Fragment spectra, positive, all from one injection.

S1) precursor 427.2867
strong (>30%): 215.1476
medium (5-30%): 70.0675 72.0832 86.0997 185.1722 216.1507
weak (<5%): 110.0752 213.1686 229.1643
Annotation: Best ion formula, uncertain: C21H39N4O5+. A better scan would help confirm this. Much of the strong signal is not assigned to this ion. Observed at 3.1 min.

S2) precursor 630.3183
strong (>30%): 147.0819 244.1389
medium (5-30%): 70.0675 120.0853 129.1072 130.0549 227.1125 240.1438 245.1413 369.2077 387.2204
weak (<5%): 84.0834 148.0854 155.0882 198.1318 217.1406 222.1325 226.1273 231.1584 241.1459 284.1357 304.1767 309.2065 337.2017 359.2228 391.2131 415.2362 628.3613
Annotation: Likely formula C30H43N7O8 ([M+H]+, ion C30H44N7O8+). A better scan would help confirm this. (p = 0.72). Observed at 3.1 min.
Possible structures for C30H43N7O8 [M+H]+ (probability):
NCCCCC(NC(=O)C1CCC(=O)N1)C(=O)NC(Cc1ccccc1)C(=O)N1CCCC1C(=O)NC(CCC(N)=O)C(=O)O (in silico) 16%
other 84%

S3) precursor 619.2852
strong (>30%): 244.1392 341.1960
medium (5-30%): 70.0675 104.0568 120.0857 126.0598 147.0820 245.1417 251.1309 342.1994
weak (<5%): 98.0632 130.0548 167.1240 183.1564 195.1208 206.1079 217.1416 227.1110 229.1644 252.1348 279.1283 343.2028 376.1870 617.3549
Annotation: Likely formula C29H42N6O7S ([M+H]+, ion C29H43N6O7S+). Class: Polypeptides. A better scan would help confirm this. (p = 0.86). Observed at 3.1 min.
Possible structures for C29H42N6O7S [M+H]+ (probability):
CSCCC(N)C(=O)NC(Cc1ccccc1)C(=O)N1CCCC1C(=O)N1CCCC1C(=O)NC(CCC(N)=O)C(=O)O (in silico) 17%
other 83%

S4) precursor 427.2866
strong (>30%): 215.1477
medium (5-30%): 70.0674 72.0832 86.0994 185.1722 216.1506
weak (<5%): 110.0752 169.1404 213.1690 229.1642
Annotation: Best ion formula, uncertain: C21H39N4O5+. A better scan would help confirm this. Much of the strong signal is not assigned to this ion. Observed at 3.1 min.

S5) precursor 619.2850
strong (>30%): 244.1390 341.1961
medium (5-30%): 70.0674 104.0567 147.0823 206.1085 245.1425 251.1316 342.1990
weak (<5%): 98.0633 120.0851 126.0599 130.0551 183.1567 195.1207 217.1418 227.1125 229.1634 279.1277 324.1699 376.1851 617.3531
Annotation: Likely formula C29H42N6O7S ([M+H]+, ion C29H43N6O7S+). Class: Polypeptides. A better scan would help confirm this. (p = 0.85). Observed at 3.1 min.
Possible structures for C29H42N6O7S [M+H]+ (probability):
CSCCC(N)C(=O)NC(Cc1ccccc1)C(=O)N1CCCC1C(=O)N1CCCC1C(=O)NC(CCC(N)=O)C(=O)O (in silico) 17%
other 83%

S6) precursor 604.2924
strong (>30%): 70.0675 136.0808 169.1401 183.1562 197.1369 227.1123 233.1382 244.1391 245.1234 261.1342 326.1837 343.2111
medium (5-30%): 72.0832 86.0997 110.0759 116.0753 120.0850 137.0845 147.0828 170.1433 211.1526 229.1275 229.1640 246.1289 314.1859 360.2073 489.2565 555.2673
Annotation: Ion formula C29H42N5O9+; adduct and structure open. A better scan would help confirm this. Observed at 3.1 min.

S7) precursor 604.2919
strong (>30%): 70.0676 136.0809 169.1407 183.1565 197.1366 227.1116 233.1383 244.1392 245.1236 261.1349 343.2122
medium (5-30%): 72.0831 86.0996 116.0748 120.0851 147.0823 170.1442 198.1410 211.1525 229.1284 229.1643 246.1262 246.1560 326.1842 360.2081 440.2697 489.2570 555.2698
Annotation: Best ion formula, uncertain: C29H42N5O9+. A better scan would help confirm this. Observed at 3.2 min.

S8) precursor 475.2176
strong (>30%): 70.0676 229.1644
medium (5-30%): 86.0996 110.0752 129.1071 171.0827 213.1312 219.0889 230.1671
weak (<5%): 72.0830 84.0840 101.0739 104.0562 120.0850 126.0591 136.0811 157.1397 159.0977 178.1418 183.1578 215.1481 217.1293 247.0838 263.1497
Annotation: Likely formula C20H34N4O7S ([M+H]+, ion C20H35N4O7S+). A better scan would help confirm this. (p = 0.78). Observed at 3.2 min.

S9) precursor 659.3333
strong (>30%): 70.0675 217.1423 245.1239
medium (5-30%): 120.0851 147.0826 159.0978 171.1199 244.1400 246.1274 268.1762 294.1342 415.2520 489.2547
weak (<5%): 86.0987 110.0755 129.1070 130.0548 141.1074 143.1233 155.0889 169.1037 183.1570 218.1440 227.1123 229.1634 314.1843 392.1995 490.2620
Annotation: Best ion formula, uncertain: C32H47N6O9+. A better scan would help confirm this. (p = 0.70). Observed at 3.2 min.
Possible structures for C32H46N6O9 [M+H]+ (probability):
CC(NC(=O)C(N)C(C)C)C(=O)N1CCCC1C(=O)NC(Cc1ccccc1)C(=O)N1CCCC1C(=O)NC(CCC(=O)O)C(=O)O 25%
other 75%

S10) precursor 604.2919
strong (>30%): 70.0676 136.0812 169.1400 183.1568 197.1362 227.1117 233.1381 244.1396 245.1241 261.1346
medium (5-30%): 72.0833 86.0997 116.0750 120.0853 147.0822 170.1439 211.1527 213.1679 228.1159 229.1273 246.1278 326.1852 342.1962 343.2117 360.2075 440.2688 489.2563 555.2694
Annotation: Best ion formula, uncertain: C29H42N5O9+. A better scan would help confirm this. Observed at 3.2 min.

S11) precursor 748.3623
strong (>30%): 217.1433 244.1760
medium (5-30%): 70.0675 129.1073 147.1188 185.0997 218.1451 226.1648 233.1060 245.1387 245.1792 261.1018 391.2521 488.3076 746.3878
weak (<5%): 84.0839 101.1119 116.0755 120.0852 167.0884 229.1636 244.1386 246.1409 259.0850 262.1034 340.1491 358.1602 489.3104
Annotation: Best ion formula, uncertain: C35H54N7O9S+. A better scan would help confirm this. (p = 0.60). Observed at 3.2 min.
Possible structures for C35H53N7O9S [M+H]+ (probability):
CSCCC(NC(=O)C(N)CCC(=O)O)C(=O)N1CCCC1C(=O)NC(Cc1ccccc1)C(=O)N1CCCC1C(=O)NC(CCCCN)C(=O)O 40%
other 60%

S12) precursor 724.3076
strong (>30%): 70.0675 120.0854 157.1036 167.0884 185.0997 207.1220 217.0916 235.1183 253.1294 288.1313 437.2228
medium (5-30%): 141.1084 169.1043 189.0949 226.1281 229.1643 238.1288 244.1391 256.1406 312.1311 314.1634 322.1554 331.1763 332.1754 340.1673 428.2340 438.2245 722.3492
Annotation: Likely formula C31H45N7O13 ([M+H]+, ion C31H46N7O13+). A better scan would help confirm this. (p = 0.71). Observed at 3.2 min.
Possible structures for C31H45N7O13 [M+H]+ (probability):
CC(NC(=O)C(CC(=O)O)NC(=O)C(N)C(C)O)C(=O)N1CCCC1C(=O)NC(CO)C(=O)NC(Cc1ccccc1)C(=O)NC(CO)C(=O)O (in silico) 15%
other 85%

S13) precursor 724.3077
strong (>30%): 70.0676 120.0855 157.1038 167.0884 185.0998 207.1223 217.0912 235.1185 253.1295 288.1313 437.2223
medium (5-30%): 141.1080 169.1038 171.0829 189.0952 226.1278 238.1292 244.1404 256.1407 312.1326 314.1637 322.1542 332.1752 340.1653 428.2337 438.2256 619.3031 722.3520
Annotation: Best ion formula, uncertain: C31H46N7O13+. A better scan would help confirm this. (p = 0.68). Observed at 3.3 min.

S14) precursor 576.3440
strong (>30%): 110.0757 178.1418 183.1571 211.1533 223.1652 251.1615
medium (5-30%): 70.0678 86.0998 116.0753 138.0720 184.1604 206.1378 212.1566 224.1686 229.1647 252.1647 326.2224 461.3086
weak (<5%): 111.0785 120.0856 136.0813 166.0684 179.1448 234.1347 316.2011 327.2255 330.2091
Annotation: Likely formula C28H45N7O6 ([M+H]+, ion C28H46N7O6+). Class: Polypeptides. A better scan would help confirm this. (p = 0.83). Observed at 3.3 min.

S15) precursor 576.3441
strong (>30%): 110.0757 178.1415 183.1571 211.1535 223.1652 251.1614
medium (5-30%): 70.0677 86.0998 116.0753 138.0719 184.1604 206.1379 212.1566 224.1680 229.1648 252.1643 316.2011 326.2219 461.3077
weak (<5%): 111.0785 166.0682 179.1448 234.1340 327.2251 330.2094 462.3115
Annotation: Likely formula C28H45N7O6 ([M+H]+, ion C28H46N7O6+). A better scan would help confirm this. (p = 0.77). Observed at 3.3 min.

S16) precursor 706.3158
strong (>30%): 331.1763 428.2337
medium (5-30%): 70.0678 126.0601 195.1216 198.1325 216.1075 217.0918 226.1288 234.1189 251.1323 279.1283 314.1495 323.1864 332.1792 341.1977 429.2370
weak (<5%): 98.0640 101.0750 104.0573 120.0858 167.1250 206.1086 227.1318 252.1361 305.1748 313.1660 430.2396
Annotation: Best ion formula, uncertain: C32H48N7O9S+. A better scan would help confirm this. (p = 0.56). Observed at 3.3 min.
Possible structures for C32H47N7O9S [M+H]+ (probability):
CSCCC(N)C(=O)NC(Cc1ccccc1)C(=O)N1CCCC1C(=O)N1CCCC1C(=O)NC(CCC(N)=O)C(=O)NC(CO)C(=O)O (in silico) 10%
other 90%

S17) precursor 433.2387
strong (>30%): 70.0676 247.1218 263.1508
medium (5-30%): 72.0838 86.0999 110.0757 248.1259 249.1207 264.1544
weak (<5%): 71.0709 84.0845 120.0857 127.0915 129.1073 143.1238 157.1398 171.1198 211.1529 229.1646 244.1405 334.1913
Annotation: Best ion formula, uncertain: C20H34N4NaO5+. This ion alone may not settle the call. (p = 0.50). Observed at 3.3 min.

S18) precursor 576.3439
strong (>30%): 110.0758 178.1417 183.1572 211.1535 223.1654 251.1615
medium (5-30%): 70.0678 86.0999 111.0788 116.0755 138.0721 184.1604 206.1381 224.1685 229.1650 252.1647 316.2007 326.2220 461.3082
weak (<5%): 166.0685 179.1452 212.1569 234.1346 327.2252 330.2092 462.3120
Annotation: Best ion formula, uncertain: C28H46N7O6+. A better scan would help confirm this. (p = 0.59). Observed at 3.3 min.

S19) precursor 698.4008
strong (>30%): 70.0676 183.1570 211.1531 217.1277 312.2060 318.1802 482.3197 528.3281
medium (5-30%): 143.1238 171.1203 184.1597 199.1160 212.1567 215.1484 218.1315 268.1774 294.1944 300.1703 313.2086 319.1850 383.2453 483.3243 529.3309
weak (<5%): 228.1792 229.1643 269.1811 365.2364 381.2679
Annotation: Likely formula C32H55N7O10 ([M+H]+, ion C32H56N7O10+). A better scan would help confirm this. (p = 0.72). Observed at 3.3 min.

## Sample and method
Source: Burkholderia
Mass spectrometer: impact
Sample: strain: Burkholderia cenocepacia J2315 hmgA variant; genotype: hmgA variant; medium: LB; time: 48 h; extract: solid-phase extraction
Title: Burkholderia trimethoprim LB
